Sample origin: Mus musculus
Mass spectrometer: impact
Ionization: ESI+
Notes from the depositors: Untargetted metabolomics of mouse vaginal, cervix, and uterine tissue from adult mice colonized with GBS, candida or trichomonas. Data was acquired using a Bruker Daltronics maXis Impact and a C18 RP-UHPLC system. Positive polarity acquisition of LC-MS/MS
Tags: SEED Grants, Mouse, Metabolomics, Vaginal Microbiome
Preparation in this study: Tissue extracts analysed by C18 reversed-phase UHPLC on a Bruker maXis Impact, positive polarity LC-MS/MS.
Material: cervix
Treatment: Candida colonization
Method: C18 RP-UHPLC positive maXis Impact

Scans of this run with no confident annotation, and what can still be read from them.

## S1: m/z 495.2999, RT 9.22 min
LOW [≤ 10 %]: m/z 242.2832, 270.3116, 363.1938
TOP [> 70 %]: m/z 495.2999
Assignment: The ion is C29H45NaO3P+. Another ion of the same compound would help confirm this.

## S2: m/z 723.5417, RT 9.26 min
LOW [≤ 10 %]: m/z 125.0000, 164.0078 [C2H8NNaO4P+], 185.0752, 279.2668, 339.2897, 361.2746, 541.4833, 545.4546, 585.5286, 665.4724, 666.4727, 669.4468, 720.5913
MID [10–30 %]: m/z 146.9808, 337.2722 [C19H38NaO3+], 540.4751 [C34H63NNaO2+], 664.4674 [C36H68NNaO6P+ (loss of C3H9N)], 723.5336 [C39H77N2NaO6P+ (precursor)]
TOP [> 70 %]: m/z 184.0730
Assignment: Best ion formula, uncertain: C39H77N2NaO6P+. Class: Sphingolipids. (p = 0.80)

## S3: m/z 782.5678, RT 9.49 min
LOW [≤ 10 %]: m/z 164.9920 [C2H7NaO5P+], 185.0759, 576.5081, 578.5220
MID [10–30 %]: m/z 86.0982, 575.5040 [C37H67O4+], 577.5186 [C37H69O4+], 597.4854, 598.4905, 599.5009, 600.5057, 721.4791, 722.4833, 723.4941 [C39H73NaO8P+ (loss of C3H9N)], 724.4970
HIGH [30–70 %]: m/z 780.5529, 782.5680 [C42H82NNaO8P+ (precursor)]
TOP [> 70 %]: m/z 146.9815 [C2H5NaO4P+], 184.0729
Assignment: Best ion formula, uncertain: C42H82NNaO8P+. Class: Glycerophospholipids. (p = 0.86)
